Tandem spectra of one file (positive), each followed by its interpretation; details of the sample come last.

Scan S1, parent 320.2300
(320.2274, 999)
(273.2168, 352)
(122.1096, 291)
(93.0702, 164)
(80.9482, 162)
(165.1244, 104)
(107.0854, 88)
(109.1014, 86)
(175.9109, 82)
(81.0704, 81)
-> Best ion formula, uncertain: C20H31O3+. The selected precursor is its M+1 isotope peak. RT 377 s.

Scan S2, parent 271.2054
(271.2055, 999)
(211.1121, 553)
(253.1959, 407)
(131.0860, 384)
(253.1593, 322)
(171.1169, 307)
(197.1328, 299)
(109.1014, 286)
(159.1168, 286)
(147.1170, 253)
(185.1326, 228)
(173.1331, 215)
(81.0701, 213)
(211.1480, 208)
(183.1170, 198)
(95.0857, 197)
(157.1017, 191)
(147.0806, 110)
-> The ion is C19H27O+. RT 335 s.
Peaks:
81.0701: C6H9+
95.0857: C7H11+
109.1014: C8H13+
131.0860: C10H11+
147.0806: C10H11O+
147.1170: C11H15+
157.1017: C12H13+
159.1168: C12H15+
171.1169: C13H15+
173.1331: C13H17+ loss of C6H10O
183.1170: C14H15+ loss of C5H12O
185.1326: C14H17+ loss of C5H10O
197.1328: C15H17+ loss of C4H10O
211.1480: C16H19+ loss of C3H8O
253.1959: C19H25+ loss of H2O
271.2055: precursor

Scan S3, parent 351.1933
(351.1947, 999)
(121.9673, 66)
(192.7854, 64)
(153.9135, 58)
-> The ion is C21H28NaO3+. Another ion of the same compound would help confirm this. RT 423 s.

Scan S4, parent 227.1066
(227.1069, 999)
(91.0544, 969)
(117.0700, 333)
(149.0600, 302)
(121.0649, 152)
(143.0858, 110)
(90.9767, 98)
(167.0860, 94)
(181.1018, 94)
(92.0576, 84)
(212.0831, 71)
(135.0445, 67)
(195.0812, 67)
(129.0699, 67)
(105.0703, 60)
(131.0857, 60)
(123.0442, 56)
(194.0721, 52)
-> [M+H]+ of C15H14O2; best candidate, uncertain: Pinosylvin methyl ether, COc1cc(O)cc(C=Cc2ccccc2)c1. RT 303 s.
Possible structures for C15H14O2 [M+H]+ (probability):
Pinosylvin methyl ether, COc1cc(O)cc(C=Cc2ccccc2)c1, p=64%
C=C1C(OC)=CC(=O)C1C=Cc1ccccc1, p=4%
5-methoxy-2-[(E)-2-phenylethenyl]phenol, COc1ccc(C=Cc2ccccc2)c(O)c1, p=3%
something else, p=29%
Peaks:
91.0544: C7H7+
105.0703: C8H9+
117.0700: C9H9+
121.0649: C8H9O+
123.0442: C7H7O2+
129.0699: C10H9+ loss of C5H6O2
131.0857: C10H11+ loss of C5H4O2
135.0445: C8H7O2+ loss of C7H8
143.0858: C11H11+ loss of C4H4O2
149.0600: C9H9O2+ loss of C6H6
167.0860: C13H11+ loss of C2H4O2
181.1018: C14H13+ loss of CH2O2
195.0812: C14H11O+ loss of CH4O
227.1069: precursor

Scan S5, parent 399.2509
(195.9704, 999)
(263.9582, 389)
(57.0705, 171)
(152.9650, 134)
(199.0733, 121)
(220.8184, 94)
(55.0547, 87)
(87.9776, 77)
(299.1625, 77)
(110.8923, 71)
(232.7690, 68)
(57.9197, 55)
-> The ion is C18H40O7P+. Some main peaks are unassigned, so the spectrum may be mixed. RT 613 s.

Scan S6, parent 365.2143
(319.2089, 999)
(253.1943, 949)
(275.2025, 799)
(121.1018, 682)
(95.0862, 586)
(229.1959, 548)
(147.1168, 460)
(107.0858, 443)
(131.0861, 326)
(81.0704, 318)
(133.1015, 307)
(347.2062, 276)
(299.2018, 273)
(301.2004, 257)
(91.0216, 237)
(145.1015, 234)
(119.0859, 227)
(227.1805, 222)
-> Neutral losses: CH2O2 to 319.2089. By mass alone: 147.1168 C11H15+, 145.1015 C11H13+, 133.1015 C10H13+, 131.0861 C10H11+, 121.1018 C9H13+, 119.0859 C9H11+, 107.0858 C8H11+, 95.0862 C7H11+, 81.0704 C6H9+. RT 302 s.

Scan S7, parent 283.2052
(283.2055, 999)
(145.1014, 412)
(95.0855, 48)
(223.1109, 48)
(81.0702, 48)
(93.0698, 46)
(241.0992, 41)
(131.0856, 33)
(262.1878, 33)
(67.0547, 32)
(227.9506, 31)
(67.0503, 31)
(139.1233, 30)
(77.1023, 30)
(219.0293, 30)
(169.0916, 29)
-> Best ion formula, uncertain: C20H27O+. RT 357 s.
Peaks:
67.0547: C5H7+
81.0702: C6H9+
93.0698: C7H9+
95.0855: C7H11+
131.0856: C10H11+
145.1014: C11H13+
283.2055: precursor

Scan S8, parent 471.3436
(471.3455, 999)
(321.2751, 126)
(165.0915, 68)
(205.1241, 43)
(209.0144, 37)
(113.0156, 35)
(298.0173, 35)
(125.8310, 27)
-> Best ion formula, uncertain: C28H48NaO4+. RT 450 s.

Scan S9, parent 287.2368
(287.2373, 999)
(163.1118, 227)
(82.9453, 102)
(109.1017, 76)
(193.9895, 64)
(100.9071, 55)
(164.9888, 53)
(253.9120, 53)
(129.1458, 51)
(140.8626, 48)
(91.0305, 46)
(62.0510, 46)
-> The ion is C20H31O+. RT 463 s.

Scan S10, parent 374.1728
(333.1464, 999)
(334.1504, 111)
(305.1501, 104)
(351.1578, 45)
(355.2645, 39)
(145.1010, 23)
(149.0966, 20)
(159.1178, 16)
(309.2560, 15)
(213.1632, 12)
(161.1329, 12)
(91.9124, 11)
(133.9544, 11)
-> Best ion formula, uncertain: C20H20N7O+. Another ion of the same compound would help confirm this. RT 382 s.
Peaks:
305.1501: C17H17N6+ loss of C3H3NO
333.1464: C18H17N6O+ loss of C2H3N

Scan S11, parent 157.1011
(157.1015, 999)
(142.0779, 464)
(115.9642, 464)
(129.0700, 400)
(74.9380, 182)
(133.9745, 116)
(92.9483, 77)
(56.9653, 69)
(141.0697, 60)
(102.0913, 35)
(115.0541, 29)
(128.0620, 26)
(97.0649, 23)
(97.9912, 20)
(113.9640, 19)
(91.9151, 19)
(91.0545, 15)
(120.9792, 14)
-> Best ion formula, uncertain: C12H13+. RT 312 s.
Peaks:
115.0541: C9H7+ loss of C3H6
129.0700: C10H9+ loss of C2H4
141.0697: C11H9+ loss of CH4
142.0779: C11H10+•
157.1015: precursor

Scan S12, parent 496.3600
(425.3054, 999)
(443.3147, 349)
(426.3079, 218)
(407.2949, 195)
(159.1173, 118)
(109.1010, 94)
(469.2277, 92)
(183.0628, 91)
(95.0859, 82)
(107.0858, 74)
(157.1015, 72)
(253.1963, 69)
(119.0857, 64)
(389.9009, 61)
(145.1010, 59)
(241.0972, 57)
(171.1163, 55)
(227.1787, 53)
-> By mass alone: 171.1163 C13H15+, 159.1173 C12H15+, 157.1015 C12H13+, 145.1010 C11H13+, 119.0857 C9H11+, 109.1010 C8H13+, 107.0858 C8H11+, 95.0859 C7H11+. RT 314 s.

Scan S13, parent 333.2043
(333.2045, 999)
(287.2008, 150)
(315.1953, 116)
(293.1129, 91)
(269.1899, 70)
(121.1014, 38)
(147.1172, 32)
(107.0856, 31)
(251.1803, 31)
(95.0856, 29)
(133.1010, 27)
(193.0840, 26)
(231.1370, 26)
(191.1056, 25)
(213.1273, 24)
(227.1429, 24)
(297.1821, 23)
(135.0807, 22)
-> Best ion formula, uncertain: C20H29O4+. A better scan would help confirm this. RT 333 s.
Peaks:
95.0856: C7H11+
107.0856: C8H11+
121.1014: C9H13+
133.1010: C10H13+
135.0807: C9H11O+
147.1172: C11H15+
213.1273: C15H17O+
227.1429: C16H19O+
251.1803: C19H23+ loss of CH6O4
269.1899: C19H25O+ loss of CH2O2 + H2O
287.2008: C19H27O2+ loss of CH2O2
315.1953: C20H27O3+ loss of H2O
333.2045: precursor

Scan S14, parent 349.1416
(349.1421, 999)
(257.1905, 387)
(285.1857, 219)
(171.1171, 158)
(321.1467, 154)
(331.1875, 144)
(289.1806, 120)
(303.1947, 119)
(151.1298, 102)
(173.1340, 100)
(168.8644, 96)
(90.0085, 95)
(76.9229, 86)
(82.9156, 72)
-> The ion is C20H22NaO4+. Another ion of the same compound would help confirm this. RT 322 s.

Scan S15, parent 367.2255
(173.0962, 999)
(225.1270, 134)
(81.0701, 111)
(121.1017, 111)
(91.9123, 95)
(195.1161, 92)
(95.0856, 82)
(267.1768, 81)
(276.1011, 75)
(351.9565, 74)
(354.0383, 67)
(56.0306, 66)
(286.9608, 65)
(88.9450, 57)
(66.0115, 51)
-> Best ion formula, uncertain: C24H31O3+. A better scan would help confirm this. RT 354 s.
Peaks:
81.0701: C6H9+
95.0856: C7H11+
121.1017: C9H13+
173.0962: C12H13O+
195.1161: C15H15+
225.1270: C16H17O+

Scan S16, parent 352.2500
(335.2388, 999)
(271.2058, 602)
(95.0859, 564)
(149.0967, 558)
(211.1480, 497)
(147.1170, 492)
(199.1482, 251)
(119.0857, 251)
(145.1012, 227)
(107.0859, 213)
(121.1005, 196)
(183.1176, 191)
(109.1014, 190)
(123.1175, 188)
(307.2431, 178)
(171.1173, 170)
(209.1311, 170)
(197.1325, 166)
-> By mass alone: 149.0967 C10H13O+, 147.1170 C11H15+, 145.1012 C11H13+, 123.1175 C9H15+, 119.0857 C9H11+, 109.1014 C8H13+, 107.0859 C8H11+, 95.0859 C7H11+. RT 329 s.

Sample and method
Organism: Rattus norvegicus
Instrument: Q Exactive
Preparation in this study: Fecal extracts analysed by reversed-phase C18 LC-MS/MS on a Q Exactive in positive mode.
Material: feces
Treatment: prebiotic diet
Setting: normal light-dark cycle
Study: ONR Primary - Rat - fecal
